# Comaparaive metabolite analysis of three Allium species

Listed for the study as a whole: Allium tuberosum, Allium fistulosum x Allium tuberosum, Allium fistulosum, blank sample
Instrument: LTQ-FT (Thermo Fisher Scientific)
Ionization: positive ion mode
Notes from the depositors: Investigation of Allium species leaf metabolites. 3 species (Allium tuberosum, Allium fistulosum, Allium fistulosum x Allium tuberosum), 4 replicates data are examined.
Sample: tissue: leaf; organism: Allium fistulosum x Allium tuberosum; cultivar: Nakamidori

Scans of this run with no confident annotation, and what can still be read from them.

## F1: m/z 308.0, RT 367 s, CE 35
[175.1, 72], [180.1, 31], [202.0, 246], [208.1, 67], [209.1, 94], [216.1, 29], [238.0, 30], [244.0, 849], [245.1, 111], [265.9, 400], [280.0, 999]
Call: Likely inorganic or metal-containing ion. This scan alone may not settle the call.

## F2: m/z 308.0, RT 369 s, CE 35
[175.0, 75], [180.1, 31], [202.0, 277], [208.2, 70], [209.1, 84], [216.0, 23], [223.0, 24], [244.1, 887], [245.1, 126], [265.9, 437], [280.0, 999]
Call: Likely inorganic or metal-containing ion. This scan alone may not settle the call.

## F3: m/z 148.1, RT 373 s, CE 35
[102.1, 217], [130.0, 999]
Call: Best ion formula, uncertain: C5H10NO4+. This scan alone may not settle the call.

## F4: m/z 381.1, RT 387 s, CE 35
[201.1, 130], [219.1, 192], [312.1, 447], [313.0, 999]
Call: Likely inorganic or metal-containing ion. This scan alone may not settle the call.

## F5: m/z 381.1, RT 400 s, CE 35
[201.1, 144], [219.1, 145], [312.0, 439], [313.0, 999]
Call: Likely inorganic or metal-containing ion. This scan alone may not settle the call.

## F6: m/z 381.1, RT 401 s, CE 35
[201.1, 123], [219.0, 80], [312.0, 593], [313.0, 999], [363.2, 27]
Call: Likely inorganic or metal-containing ion. This scan alone may not settle the call.

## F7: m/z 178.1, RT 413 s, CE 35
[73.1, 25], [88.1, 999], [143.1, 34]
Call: Best ion formula, uncertain: C6H12NO3S+. This scan alone may not settle the call.

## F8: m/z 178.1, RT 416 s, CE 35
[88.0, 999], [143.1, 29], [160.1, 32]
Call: Best ion formula, uncertain: C6H12NO3S+. This scan alone may not settle the call.

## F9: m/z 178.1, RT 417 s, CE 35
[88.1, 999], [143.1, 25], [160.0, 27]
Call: Best ion formula, uncertain: C6H12NO3S+. This scan alone may not settle the call.

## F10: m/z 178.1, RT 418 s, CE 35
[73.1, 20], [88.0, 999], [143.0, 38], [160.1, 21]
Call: Best ion formula, uncertain: C6H12NO3S+. This scan alone may not settle the call.

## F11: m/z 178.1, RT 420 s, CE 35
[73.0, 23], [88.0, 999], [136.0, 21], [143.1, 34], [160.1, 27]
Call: Best ion formula, uncertain: C6H12NO3S+. This scan alone may not settle the call.

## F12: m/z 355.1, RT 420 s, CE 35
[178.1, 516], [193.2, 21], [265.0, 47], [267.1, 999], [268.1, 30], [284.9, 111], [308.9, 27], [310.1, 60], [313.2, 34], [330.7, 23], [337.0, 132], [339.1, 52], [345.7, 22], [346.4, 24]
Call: [2M+H]+ of C6H11NO3S; best candidate, uncertain: 2-amino-3-prop-2-enylsulfinylpropanoic acid, C=CC[S+]([O-])CC(N)C(=O)O. This ion alone may not settle the call.

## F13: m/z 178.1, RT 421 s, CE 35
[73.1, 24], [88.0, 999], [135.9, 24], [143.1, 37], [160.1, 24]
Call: Best ion formula, uncertain: C6H12NO3S+. This scan alone may not settle the call.

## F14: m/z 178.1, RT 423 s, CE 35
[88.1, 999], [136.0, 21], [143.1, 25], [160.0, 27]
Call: Best ion formula, uncertain: C6H12NO3S+. This scan alone may not settle the call.

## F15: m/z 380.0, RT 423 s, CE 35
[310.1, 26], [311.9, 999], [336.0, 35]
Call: Likely inorganic or metal-containing ion. This scan alone may not settle the call.

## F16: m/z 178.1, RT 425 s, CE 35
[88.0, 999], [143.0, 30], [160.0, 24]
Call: Best ion formula, uncertain: C6H12NO3S+.

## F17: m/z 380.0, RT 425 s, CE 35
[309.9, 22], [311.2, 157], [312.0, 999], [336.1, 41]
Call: Likely inorganic or metal-containing ion.

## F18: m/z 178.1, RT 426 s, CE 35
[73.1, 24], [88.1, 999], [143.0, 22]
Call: Best ion formula, uncertain: C6H12NO3S+. This scan alone may not settle the call.

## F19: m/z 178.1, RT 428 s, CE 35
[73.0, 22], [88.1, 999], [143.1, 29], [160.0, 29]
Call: Best ion formula, uncertain: C6H12NO3S+. This scan alone may not settle the call.

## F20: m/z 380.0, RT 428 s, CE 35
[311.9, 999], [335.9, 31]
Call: Likely inorganic or metal-containing ion. This scan alone may not settle the call.

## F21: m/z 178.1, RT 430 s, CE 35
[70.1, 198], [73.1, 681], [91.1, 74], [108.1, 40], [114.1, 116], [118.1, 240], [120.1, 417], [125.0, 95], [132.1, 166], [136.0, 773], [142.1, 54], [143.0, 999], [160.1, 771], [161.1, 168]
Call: Best ion formula, uncertain: C6H12NO3S+. This scan alone may not settle the call.

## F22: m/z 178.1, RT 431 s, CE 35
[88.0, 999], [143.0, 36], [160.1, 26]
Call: [M+H]+ of C6H11NO3S; best candidate, uncertain: 2-amino-3-prop-2-enylsulfinylpropanoic acid, C=CC[S+]([O-])CC(N)C(=O)O. This scan alone may not settle the call.
Chance of each structure for C6H11NO3S [M+H]+: 2-amino-3-prop-2-enylsulfinylpropanoic acid, C=CC[S+]([O-])CC(N)C(=O)O: 57%; S-(1-Propenyl)-cysteine sulfoxide, CC=C[S+]([O-])CC(N)C(=O)O: 3%; not listed: 40%

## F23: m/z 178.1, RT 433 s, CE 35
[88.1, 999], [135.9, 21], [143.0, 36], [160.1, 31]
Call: Best ion formula, uncertain: C6H12NO3S+. This scan alone may not settle the call.

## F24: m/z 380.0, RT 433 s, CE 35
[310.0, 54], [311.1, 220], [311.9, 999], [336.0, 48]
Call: Likely inorganic or metal-containing ion.

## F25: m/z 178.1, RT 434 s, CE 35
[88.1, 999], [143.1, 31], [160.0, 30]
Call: Best ion formula, uncertain: C6H12NO3S+. This scan alone may not settle the call.

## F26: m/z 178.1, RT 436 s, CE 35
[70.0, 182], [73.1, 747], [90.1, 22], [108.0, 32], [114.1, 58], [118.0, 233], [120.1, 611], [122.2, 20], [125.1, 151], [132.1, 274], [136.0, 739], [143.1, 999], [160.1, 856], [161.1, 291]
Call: Best ion formula, uncertain: C6H12NO3S+. This scan alone may not settle the call.

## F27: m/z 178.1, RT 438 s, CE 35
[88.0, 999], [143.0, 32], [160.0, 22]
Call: Best ion formula, uncertain: C6H12NO3S+. This scan alone may not settle the call.

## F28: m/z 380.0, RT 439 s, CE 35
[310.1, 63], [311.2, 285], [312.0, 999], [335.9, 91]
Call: Likely inorganic or metal-containing ion. This scan alone may not settle the call.

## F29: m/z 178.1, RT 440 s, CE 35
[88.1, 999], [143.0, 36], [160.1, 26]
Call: Best ion formula, uncertain: C6H12NO3S+. This scan alone may not settle the call.
